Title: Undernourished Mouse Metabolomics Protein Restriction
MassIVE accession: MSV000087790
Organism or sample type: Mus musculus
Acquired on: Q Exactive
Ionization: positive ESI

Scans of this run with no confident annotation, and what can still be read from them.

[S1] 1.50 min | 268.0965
76.024 : 4 | 120.081 : 5 C8H10N+ | 127.955 : 4 | 152.057 : 5 |
184.112 : 32 C13H14N+ (loss of C3O3) | 212.108 : 29 C14H14NO+ (loss of C2O2) | 212.125 : 6 | 268.096 : 100 C16H14NO3+ precursor
Ion formula probably C16H14NO3+. May be an in-source fragment.

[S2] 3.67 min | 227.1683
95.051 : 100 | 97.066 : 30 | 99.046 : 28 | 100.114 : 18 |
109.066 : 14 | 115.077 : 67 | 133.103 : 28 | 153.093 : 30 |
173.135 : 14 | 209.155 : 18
Losses from the precursor: 3 H2O to 173.135. No formula scored well. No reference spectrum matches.

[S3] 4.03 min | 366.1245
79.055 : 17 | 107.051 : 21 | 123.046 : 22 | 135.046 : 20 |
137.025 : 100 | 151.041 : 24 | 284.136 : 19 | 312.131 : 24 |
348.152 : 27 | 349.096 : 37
Losses from the precursor: NH3 to 349.096. Ranked ion formulas (unconfirmed): C18H21N3NaO2S+ (score 0.09, explains 72%). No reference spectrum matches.

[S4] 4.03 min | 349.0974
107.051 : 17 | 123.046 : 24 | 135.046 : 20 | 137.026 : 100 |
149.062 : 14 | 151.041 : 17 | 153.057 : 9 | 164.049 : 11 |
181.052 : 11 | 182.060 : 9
Ranked ion formulas (unconfirmed): C15H17N4O4S+ (score 0.17, explains 93%). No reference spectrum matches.

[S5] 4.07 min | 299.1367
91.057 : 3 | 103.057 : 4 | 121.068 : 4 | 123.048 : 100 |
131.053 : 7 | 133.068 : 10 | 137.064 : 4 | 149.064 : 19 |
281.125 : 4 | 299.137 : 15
Ranked ion formulas (unconfirmed): C18H17F2N2+ (score 0.97, explains 42%). If right, neutral C18H16F2N2, [M+H]+. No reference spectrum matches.

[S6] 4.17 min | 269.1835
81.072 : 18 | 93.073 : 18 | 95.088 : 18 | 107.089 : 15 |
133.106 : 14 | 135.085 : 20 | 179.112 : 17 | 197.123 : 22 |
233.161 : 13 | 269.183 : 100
No formula scored well. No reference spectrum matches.

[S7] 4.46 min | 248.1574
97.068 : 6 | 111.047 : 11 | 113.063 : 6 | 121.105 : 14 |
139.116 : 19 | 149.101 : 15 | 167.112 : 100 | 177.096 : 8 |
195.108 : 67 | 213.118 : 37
Ion formula probably C12H23O5+. What was isolated is the M+1 isotope of that ion.

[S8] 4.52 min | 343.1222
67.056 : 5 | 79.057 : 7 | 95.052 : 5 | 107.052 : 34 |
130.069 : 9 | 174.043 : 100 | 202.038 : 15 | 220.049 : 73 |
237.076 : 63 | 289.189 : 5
Ranked ion formulas (unconfirmed): C17H19N4O2S+ (score 0.34, explains 58%). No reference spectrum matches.

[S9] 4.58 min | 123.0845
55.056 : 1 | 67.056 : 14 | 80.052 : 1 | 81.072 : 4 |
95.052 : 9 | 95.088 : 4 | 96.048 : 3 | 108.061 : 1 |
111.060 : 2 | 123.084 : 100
Losses from the precursor: CO to 95.088, C2H4 to 95.052. No formula scored well. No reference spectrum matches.

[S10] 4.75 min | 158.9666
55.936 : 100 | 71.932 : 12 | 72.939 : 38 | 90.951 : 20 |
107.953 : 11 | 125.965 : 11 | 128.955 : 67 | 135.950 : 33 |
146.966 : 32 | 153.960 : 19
Reads as inorganic or metal-containing ion.

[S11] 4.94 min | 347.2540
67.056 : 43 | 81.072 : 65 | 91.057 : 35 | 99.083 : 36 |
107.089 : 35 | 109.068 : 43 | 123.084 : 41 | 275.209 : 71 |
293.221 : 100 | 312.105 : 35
Losses from the precursor: 3 H2O to 293.221. No formula scored well. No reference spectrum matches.

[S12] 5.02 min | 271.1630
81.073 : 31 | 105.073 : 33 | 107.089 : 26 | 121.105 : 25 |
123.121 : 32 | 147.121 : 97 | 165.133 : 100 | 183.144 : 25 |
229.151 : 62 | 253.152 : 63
Losses from the precursor: H2O to 253.152. No formula scored well. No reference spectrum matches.

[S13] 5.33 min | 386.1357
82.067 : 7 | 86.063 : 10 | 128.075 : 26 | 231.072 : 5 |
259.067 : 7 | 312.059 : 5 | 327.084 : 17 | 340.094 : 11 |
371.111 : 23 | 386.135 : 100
Losses from the precursor: C2H6O to 340.094. No formula scored well. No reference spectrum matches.

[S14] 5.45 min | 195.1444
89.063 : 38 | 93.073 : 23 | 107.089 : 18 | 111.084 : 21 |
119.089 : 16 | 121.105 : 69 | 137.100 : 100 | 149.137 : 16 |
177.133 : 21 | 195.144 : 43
Losses from the precursor: H2O to 177.133. No formula scored well. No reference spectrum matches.

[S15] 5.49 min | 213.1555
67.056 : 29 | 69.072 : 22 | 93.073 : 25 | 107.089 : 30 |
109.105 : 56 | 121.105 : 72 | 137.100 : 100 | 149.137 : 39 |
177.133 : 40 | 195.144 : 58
Losses from the precursor: H2O to 195.144, 2 H2O to 177.133. No formula scored well. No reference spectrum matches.

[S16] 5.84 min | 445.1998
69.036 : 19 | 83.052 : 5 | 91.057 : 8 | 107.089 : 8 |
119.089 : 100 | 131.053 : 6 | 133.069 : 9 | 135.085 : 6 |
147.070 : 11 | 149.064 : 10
No formula scored well. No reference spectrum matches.

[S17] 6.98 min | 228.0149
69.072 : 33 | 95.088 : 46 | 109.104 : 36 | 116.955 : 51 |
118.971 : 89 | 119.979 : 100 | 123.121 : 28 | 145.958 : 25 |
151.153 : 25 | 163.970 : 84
Reads as inorganic or metal-containing ion.

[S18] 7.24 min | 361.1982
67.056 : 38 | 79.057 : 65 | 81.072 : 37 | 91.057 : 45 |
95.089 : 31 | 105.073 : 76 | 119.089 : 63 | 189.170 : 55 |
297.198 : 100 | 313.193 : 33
Ion formula probably C19H30NaO5+. Another ion of the same compound would help confirm this. Some main peaks are unassigned, so the spectrum may be mixed.

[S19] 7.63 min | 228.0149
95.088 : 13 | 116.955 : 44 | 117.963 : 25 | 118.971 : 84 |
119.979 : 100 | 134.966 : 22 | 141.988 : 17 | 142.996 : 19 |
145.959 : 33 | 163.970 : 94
Reads as inorganic or metal-containing ion.

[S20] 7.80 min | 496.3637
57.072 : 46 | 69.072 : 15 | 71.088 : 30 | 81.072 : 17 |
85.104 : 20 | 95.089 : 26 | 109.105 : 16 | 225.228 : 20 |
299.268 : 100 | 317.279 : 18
Ion formula probably C28H50NO6+. Some main peaks are unassigned, so the spectrum may be mixed.

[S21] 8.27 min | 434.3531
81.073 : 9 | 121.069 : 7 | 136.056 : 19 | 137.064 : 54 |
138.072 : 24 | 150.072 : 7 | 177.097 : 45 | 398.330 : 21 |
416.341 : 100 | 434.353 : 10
Losses from the precursor: H2O to 416.341, 2 H2O to 398.330. No formula scored well. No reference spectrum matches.

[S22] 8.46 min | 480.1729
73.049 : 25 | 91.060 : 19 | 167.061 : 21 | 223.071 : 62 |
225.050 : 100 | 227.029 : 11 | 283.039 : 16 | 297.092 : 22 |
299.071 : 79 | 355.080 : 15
No formula scored well. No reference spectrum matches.

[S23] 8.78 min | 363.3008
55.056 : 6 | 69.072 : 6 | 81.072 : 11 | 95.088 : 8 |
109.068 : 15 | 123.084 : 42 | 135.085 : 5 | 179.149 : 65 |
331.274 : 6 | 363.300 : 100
Ion formula probably C22H39N2O2+. Another ion of the same compound would help confirm this. Some main peaks are unassigned, so the spectrum may be mixed.

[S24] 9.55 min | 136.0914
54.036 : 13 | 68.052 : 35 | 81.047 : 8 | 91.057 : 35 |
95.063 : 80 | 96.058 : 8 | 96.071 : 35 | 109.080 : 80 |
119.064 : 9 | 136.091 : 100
Losses from the precursor: NH3 to 119.064, HCN to 109.080. No formula scored well. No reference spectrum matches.

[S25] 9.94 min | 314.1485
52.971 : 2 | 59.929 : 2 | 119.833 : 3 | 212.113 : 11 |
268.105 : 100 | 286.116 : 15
Losses from the precursor: C2H4 to 286.116, C2H6O to 268.105. No formula scored well. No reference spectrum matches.
